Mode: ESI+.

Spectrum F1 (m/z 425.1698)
70.0660 (71, C4H8N+), 72.0816 (74, C4H10N+), 83.0862 (23, C6H11+), 84.0451 (12, C4H6NO+), 84.0815 (61, C5H10N+), 86.0971 (40, C5H12N+), 88.0401 (12, C3H6NO2+), 110.0718 (23), 111.0810 (18, C7H11O+), 114.0666 (22), 116.0711 (33, C5H10NO2+), 120.0812 (30, C8H10N+), 130.0502 (18, C5H8NO3+), 130.0867 (17, C6H12NO2+), 136.0761 (12, C8H10NO+), 156.0772 (21), 157.0866 (29, C8H13O3+), 175.0971 (38, C8H15O4+), 187.0394 (76, C11H7O3+), 194.0817 (18, C10H12NO3+), 213.1123 (60, C11H17O4+), 213.1269 (27), 231.1225 (57, C11H19O5+), 242.0454 (31, C13H8NO4+), 277.0507 (19, C17H9O4+), 309.0763 (100, C18H13O5+), 378.2771 (13), 408.1443 (42, C23H22NO6+ loss of NH3)
ID: Ion C23H25N2O6+, likely [M+H]+ of C23H24N2O6; structure open. This scan alone may not settle the call. Confidence 0.73. Retention time: 9.9 min.

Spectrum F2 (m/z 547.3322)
87.0446 (11, C4H7O2+), 89.0602 (100, C4H9O2+ (*CCOCCO)), 131.0704 (2), 133.0860 (37, C6H13O3+ (*CCOCCOCCO)), 177.1123 (4)
ID: Likely dodecaethylene glycol, OCCOCCOCCOCCOCCOCCOCCOCCOCCOCCOCCOCCO (C24H50O13, [M+H]+). Likely class: Organooxygen compounds. Confidence 0.84. Retention time: 9.9 min.
Ranked candidates for C24H50O13 [M+H]+: dodecaethylene glycol, OCCOCCOCCOCCOCCOCCOCCOCCOCCOCCOCCOCCO: 84%; something else: 16%

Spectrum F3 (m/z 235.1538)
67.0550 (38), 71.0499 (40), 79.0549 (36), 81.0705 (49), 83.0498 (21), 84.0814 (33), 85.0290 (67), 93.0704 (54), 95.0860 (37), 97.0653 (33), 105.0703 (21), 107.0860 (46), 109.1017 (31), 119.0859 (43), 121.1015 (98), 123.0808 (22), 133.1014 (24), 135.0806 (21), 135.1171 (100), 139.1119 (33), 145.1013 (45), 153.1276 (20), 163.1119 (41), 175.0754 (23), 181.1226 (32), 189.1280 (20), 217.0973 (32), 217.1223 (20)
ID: Losses from the precursor: 3 H2O to 181.1226. Fragments with one fitting formula: 119.0859 C9H11+, 109.1017 C8H13+, 107.0860 C8H11+, 105.0703 C8H9+, 95.0860 C7H11+, 93.0704 C7H9+, 84.0814 C5H10N+, 81.0705 C6H9+, 79.0549 C6H7+, 71.0499 C4H7O+, 67.0550 C5H7+. Retention time: 9.9 min.

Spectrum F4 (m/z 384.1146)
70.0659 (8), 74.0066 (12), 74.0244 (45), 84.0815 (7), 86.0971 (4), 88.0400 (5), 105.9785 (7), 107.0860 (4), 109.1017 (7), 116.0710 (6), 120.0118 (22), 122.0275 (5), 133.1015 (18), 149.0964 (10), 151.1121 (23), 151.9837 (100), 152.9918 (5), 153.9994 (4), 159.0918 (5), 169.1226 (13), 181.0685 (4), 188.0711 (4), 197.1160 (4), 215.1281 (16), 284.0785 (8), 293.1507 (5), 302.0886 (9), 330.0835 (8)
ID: Ranked ion formulas (unconfirmed): C14H26NO7S2+, score 0.77. Under C14H26NO7S2+: main product ions: 330.0835 C14H20NO4S2+, 302.0886 C13H20NO3S2+, 284.0785 C13H18NO2S2+, 215.1281 C11H19O4+, 188.0711 C11H10NO2+, 169.1226 C10H17O2+, 151.1121 C10H15O+, 149.0964 C10H13O+, 133.1015 C10H13+, 122.0275 C3H8NO2S+, 120.0118 C3H6NO2S+, 116.0710 C5H10NO2+, 109.1017 C8H13+, 107.0860 C8H11+, 105.9785 C2H4NS2+, 88.0400 C3H6NO2+, 86.0971 C5H12N+, 84.0815 C5H10N+, 74.0244 C2H4NO2+, 74.0066 C2H4NS+, 70.0659 C4H8N+. Retention time: 9.9 min.

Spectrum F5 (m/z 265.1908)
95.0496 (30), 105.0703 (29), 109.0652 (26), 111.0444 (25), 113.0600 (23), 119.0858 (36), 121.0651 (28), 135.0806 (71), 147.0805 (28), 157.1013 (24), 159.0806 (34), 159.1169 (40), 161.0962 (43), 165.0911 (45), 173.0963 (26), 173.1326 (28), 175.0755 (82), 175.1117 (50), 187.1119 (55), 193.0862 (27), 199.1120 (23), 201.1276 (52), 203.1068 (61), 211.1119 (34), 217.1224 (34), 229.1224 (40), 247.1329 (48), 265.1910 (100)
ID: Ranked ion formulas (unconfirmed): C15H25N2O2+, score 0.27. Fragments with one fitting formula: 173.1326 C13H17+, 159.1169 C12H15+, 119.0858 C9H11+, 105.0703 C8H9+, 95.0496 C6H7O+. Retention time: 9.9 min.

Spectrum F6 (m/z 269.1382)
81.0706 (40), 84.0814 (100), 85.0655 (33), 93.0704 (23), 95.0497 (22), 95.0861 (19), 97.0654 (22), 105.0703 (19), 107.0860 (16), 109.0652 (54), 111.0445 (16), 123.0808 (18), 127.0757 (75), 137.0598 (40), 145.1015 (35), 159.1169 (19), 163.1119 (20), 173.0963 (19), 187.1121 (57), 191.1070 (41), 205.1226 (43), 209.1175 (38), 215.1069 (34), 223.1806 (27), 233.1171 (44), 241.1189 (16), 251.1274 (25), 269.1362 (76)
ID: Losses from the precursor: 2 H2O to 233.1171, 3 H2O to 215.1069, C2H4O2 to 209.1175, CH2O2 + H2O to 205.1226. Fragments with one fitting formula: 159.1169 C12H15+, 145.1015 C11H13+, 107.0860 C8H11+, 105.0703 C8H9+, 97.0654 C6H9O+, 95.0861 C7H11+, 95.0497 C6H7O+, 93.0704 C7H9+, 85.0655 C5H9O+, 84.0814 C5H10N+, 81.0706 C6H9+. Retention time: 9.9 min.

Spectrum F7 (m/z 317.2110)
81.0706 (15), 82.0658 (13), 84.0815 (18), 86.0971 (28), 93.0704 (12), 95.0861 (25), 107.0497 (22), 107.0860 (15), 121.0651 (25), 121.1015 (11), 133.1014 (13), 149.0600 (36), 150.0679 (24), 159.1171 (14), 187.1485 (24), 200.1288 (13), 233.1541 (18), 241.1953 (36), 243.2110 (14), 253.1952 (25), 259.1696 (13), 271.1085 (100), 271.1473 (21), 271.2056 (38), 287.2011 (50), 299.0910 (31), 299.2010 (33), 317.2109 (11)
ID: Losses from the precursor: H2O to 299.2010, CH2O to 287.2011, CH2O2 to 271.2056, CH2O2 + H2O to 253.1952. Fragments with one fitting formula: 159.1171 C12H15+, 133.1014 C10H13+, 121.1015 C9H13+, 107.0860 C8H11+, 107.0497 C7H7O+, 95.0861 C7H11+, 93.0704 C7H9+, 86.0971 C5H12N+, 84.0815 C5H10N+, 82.0658 C5H8N+, 81.0706 C6H9+. Retention time: 9.9 min.

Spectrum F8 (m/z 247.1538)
79.0549 (38, C6H7+), 81.0706 (37, C6H9+), 91.0548 (35, C7H7+), 93.0704 (36, C7H9+), 95.0497 (30, C6H7O+), 95.0861 (50, C7H11+), 105.0703 (41, C8H9+), 107.0860 (71, C8H11+), 109.1016 (32, C8H13+), 119.0859 (52, C9H11+), 123.0807 (33, C8H11O+), 131.0859 (38, C10H11+), 133.1014 (100, C10H13+), 145.1013 (32, C11H13+), 147.1171 (47, C11H15+), 151.1119 (41, C10H15O+ loss of C2H8O4), 155.0696 (26), 157.1015 (34, C12H13+ loss of H10O5), 169.1225 (54, C10H17O2+ loss of C2H6O3), 173.1329 (30), 175.1121 (37, C12H15O+ loss of H8O4), 183.1171 (53), 193.0863 (60), 193.1225 (48, C12H17O2+ loss of 3 H2O), 201.1278 (43), 211.0954 (29), 211.1321 (35), 229.1223 (61)
ID: Ion C12H23O5+, likely [M+H]+ of C12H22O5; structure open. Confidence 0.89. Retention time: 9.9 min.

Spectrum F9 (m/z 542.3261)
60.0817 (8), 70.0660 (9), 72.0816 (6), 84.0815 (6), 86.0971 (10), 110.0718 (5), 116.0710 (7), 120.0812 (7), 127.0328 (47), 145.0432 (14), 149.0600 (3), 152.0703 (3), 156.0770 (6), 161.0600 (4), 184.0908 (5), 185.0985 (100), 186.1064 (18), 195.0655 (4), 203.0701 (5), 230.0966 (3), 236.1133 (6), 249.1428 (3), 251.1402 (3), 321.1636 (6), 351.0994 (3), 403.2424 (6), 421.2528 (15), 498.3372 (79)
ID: Losses from the precursor: CO2 to 498.3372. Fragments with one fitting formula: 156.0770 C6H10N3O2+, 120.0812 C8H10N+, 116.0710 C5H10NO2+, 86.0971 C5H12N+, 84.0815 C5H10N+, 72.0816 C4H10N+, 70.0660 C4H8N+, 60.0817 C3H10N+. Retention time: 9.9 min.

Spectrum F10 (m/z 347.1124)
60.0452 (100), 61.0486 (4), 99.0809 (5, C6H11O+), 119.0494 (5, C8H7O+), 121.0651 (5, C8H9O+), 137.0598 (61, C8H9O2+), 139.1119 (6), 142.1228 (13), 147.0442 (13, C9H7O2+), 149.0598 (26, C9H9O2+), 150.0677 (11, C9H10O2+•), 151.0392 (5, C8H7O3+), 155.1067 (8), 160.1333 (11), 161.0598 (4, C10H9O2+), 162.0676 (10), 173.1175 (12), 181.0501 (7, C9H9O4+), 193.0498 (25, C10H9O4+), 196.1335 (9), 206.0815 (6), 211.1331 (7), 214.1440 (6), 232.1545 (8), 297.0761 (8, C17H13O5+ loss of CH6O2), 299.0916 (41, C17H15O5+ loss of CH4O2), 311.0917 (3), 329.1025 (14, C18H17O6+ loss of H2O)
ID: The ion is C18H19O7+. Confidence 0.99. Retention time: 9.9 min.
Ranked candidates: guaiacylglycerol-beta-vanillic acid ether, COc1cc(C(O)C(CO)Oc2ccc(C(=O)O)cc2OC)ccc1O as [M+H-H2O]+: 26%; COc1cc(C2Oc3c(OC)cc(C(=O)O)cc3C2CO)ccc1O as [M+H]+: 4%; COc1cc(C2Oc3cc(C=O)cc(OC)c3OC2CO)ccc1O as [M+H]+: 3%; something else: 67%

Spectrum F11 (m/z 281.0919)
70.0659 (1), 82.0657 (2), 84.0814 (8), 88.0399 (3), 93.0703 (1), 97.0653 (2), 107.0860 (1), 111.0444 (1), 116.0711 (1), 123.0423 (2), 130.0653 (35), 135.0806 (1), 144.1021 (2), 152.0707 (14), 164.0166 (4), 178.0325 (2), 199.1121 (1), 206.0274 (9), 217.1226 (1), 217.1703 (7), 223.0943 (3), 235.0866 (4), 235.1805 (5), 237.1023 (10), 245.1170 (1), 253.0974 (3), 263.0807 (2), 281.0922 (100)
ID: Ranked ion formulas (unconfirmed): C16H13N2O3+, score 0.90. The first would be C16H12N2O3 as [M+H]+. Under C16H13N2O3+: fragments: 253.0974 C15H13N2O2+, 237.1023 C15H13N2O+, 235.0866 C15H11N2O+, 130.0653 C9H8N+, 88.0399 C3H6NO2+. Losses from the precursor: CO2 to 237.1023, CH2O2 to 235.0866. Retention time: 9.9 min.

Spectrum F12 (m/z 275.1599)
60.0453 (100, C2H6NO+), 70.0659 (10, C4H8N+), 71.0499 (12, C4H7O+), 72.0816 (100, C4H10N+), 81.0706 (11, C6H9+), 84.0815 (9, C5H10N+), 93.0705 (8, C7H9+), 95.0861 (17, C7H11+), 97.0654 (11, C6H9O+), 116.0710 (29, C5H10NO2+), 118.0866 (90, C5H12NO2+), 119.0857 (8, C9H11+), 121.1015 (11, C9H13+), 123.0808 (8, C8H11O+), 130.0865 (65, C6H12NO2+), 133.1013 (12, C10H13+), 137.1328 (12, C10H17+), 141.1026 (8, C7H13N2O+), 158.0815 (31, C7H12NO3+), 159.1135 (10, C7H15N2O2+), 161.1328 (9), 172.1125 (9), 175.1120 (9), 193.1225 (12), 211.1448 (9, C11H19N2O2+ loss of CH2O2 + H2O), 221.1538 (9), 257.0925 (8), 257.1520 (10, C12H21N2O4+ loss of H2O)
ID: Tentatively CCCC(=O)NC(CO)C(=O)NC(C(=O)O)C(C)C or a related isomer (C12H22N2O5, [M+H]+). Likely class: Carboxylic acids and derivatives. Confidence 0.50. Retention time: 9.9 min.
Ranked candidates for C12H22N2O5 [M+H]+: CCCC(=O)NC(CO)C(=O)NC(C(=O)O)C(C)C: 35%; CC(C)C(=O)NC(CO)C(=O)NC(C(=O)O)C(C)C (in silico): 5%; something else: 60%

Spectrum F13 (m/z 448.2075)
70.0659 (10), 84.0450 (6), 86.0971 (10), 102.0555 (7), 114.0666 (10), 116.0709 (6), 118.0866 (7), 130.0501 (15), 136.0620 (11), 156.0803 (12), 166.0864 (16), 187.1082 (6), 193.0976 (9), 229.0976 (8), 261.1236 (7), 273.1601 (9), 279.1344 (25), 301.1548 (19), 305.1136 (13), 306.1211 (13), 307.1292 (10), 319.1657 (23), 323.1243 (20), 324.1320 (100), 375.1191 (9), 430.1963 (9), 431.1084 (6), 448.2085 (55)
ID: Ranked ion formulas (unconfirmed): C22H30N3O7+, score 0.65. The first would be C22H29N3O7 as [M+H]+. Under C22H30N3O7+: fragments: 375.1191 C18H19N2O7+, 323.1243 C15H19N2O6+, 319.1657 C17H23N2O4+, 307.1292 C15H19N2O5+, 305.1136 C15H17N2O5+, 301.1548 C17H21N2O3+, 279.1344 C14H19N2O4+, 273.1601 C16H21N2O2+, 261.1236 C14H17N2O3+, 229.0976 C13H13N2O2+, 193.0976 C10H13N2O2+, 187.1082 C8H15N2O3+, 166.0864 C9H12NO2+, 130.0501 C5H8NO3+, 118.0866 C5H12NO2+, 116.0709 C5H10NO2+, 114.0666 C4H8N3O+, 102.0555 C4H8NO2+, 86.0971 C5H12N+, 84.0450 C4H6NO+, 70.0659 C4H8N+. Losses from the precursor: C5H7NO3 to 319.1657. Retention time: 9.9 min.

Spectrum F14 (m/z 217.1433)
55.0551 (30, C4H7+), 57.0344 (11, C3H5O+), 62.0609 (10), 67.0550 (20, C5H7+), 69.0707 (19, C5H9+), 79.0549 (21, C6H7+), 81.0705 (21, C6H9+), 83.0498 (11, C5H7O+), 83.0862 (23, C6H11+), 89.0603 (10, C4H9O2+), 93.0704 (14, C7H9+), 97.1017 (87, C7H13+), 101.0602 (8, C5H9O2+), 107.0860 (38, C8H11+), 111.0445 (47, C6H7O2+), 111.0809 (11, C7H11O+), 121.1015 (20, C9H13+ loss of C2H8O4), 125.0964 (100, C8H13O+ loss of C3H8O3), 129.0549 (8, C6H9O3+ loss of C5H12O), 135.0807 (22, C9H11O+ loss of C2H10O3), 143.1069 (9, C8H15O2+ loss of C3H6O2), 153.0912 (29, C9H13O2+ loss of C2H8O2), 155.0705 (52, C8H11O3+ loss of C3H10O), 163.0756 (10), 173.0811 (50, C8H13O4+ loss of C3H8), 181.0863 (9), 199.0967 (11), 217.1427 (29, C11H21O4+ (precursor))
ID: Tentatively 10-Methoxy-10-oxodecanoic acid, COC(=O)CCCCCCCCC(=O)O or a related isomer (C11H20O4, [M+H]+). Confidence 0.52. Retention time: 10.0 min.

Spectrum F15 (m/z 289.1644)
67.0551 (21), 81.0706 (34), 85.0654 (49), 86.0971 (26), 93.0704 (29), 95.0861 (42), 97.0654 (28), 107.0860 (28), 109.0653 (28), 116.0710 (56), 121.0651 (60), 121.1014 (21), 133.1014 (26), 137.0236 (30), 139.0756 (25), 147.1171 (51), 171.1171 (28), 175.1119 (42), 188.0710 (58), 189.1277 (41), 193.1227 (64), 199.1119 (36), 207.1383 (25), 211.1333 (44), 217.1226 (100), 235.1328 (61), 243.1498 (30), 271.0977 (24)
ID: Losses from the precursor: 3 H2O to 235.1328. Fragments with one fitting formula: 121.1014 C9H13+, 116.0710 C5H10NO2+, 107.0860 C8H11+, 97.0654 C6H9O+, 95.0861 C7H11+, 93.0704 C7H9+, 86.0971 C5H12N+, 85.0654 C5H9O+, 81.0706 C6H9+, 67.0551 C5H7+. Retention time: 10.0 min.

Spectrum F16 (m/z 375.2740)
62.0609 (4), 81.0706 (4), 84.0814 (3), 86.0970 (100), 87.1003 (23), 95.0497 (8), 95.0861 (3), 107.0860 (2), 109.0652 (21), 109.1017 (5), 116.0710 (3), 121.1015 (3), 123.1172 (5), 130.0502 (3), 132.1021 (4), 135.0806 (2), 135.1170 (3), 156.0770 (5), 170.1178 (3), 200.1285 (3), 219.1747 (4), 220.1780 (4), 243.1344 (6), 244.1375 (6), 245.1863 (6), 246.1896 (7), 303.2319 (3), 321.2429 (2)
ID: Fragments with one fitting formula: 156.0770 C6H10N3O2+, 109.1017 C8H13+, 95.0497 C6H7O+, 86.0970 C5H12N+. Retention time: 10.0 min.

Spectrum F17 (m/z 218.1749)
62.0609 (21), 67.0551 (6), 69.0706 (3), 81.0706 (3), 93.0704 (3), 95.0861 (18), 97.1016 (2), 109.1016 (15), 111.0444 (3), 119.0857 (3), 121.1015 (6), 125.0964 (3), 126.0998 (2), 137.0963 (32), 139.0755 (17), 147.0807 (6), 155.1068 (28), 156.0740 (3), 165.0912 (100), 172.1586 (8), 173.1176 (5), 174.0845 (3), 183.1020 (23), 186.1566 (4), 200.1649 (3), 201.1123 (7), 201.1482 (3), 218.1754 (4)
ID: Ion C11H24NO3+, likely [M+H]+ of C11H23NO3; structure open. Some main peaks are unassigned, so the spectrum may be mixed. Retention time: 10.0 min.

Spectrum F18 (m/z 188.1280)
55.0550 (4), 67.0550 (5, C5H7+), 69.0342 (2), 79.0548 (6, C6H7+), 81.0705 (3), 83.0861 (11, C6H11+), 93.0704 (5, C7H9+ loss of C2H9NO3), 97.1016 (26, C7H13+ loss of C2H5NO3), 107.0858 (32, C8H11+ loss of CH7NO3), 109.1015 (4, C8H13+ loss of CH5NO3), 124.1123 (13, C8H14N+ loss of CH2O2 + H2O), 125.0962 (40, C8H13O+ loss of CH5NO2), 135.0805 (28, C9H11O+ loss of 2 H2O + NH3), 142.1227 (23, C8H16NO+ loss of CH2O2), 152.1070 (23, C9H14NO+ loss of 2 H2O), 153.0910 (22, C9H13O2+ loss of H2O + NH3), 170.1176 (100, C9H16NO2+ loss of H2O), 171.1015 (3)
ID: [M+H]+ of C9H17NO3; best candidate, uncertain: 9-amino-9-oxononanoic acid, NC(=O)CCCCCCCC(=O)O. Likely class: Fatty Acyls. Confidence 0.53. Retention time: 10.0 min.
Ranked candidates for C9H17NO3 [M+H]+: 9-amino-9-oxononanoic acid, NC(=O)CCCCCCCC(=O)O: 53%; 8-amino-7-oxononanoic acid, CC(N)C(=O)CCCCCC(=O)O: 7%; 8-amino-2-methyl-8-oxooctanoic acid, CC(CCCCCC(N)=O)C(=O)O: 5%; something else: 35%

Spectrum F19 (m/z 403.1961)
69.0343 (4, C4H5O+), 69.0707 (5, C5H9+), 70.0660 (3), 81.0706 (3), 83.0499 (6, C5H7O+), 84.0815 (3), 85.0291 (4, C4H5O2+), 86.0971 (8), 93.0705 (4, C7H9+), 95.0862 (6, C7H11+), 99.0810 (4, C6H11O+), 111.0809 (7, C7H11O+), 116.0711 (3), 129.0550 (12, C6H9O3+), 129.0914 (9, C7H13O2+), 133.1015 (3), 135.0444 (16, C8H7O2+), 135.1171 (5, C10H15+), 139.0756 (8, C8H11O2+), 143.0706 (10, C7H11O3+), 149.1328 (3), 157.0863 (17, C8H13O3+), 177.1278 (9, C12H17O+), 185.0817 (3), 195.1384 (20, C12H19O2+), 223.1331 (7, C13H19O3+), 241.1437 (100, C13H21O4+), 242.1473 (3)
ID: Ion C19H31O9+, likely [M+H]+ of C19H30O9; structure open. Confidence 0.82. Retention time: 10.0 min.

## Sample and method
Species: Mus musculus
Acquired on: Q-Exactive
Study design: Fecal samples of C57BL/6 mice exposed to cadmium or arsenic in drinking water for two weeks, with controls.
Strain: C57BL/6
Method: nanoLC Q-Exactive positive DDA
Medium: drinking water
Time: 2 weeks exposure
Material: feces
Study: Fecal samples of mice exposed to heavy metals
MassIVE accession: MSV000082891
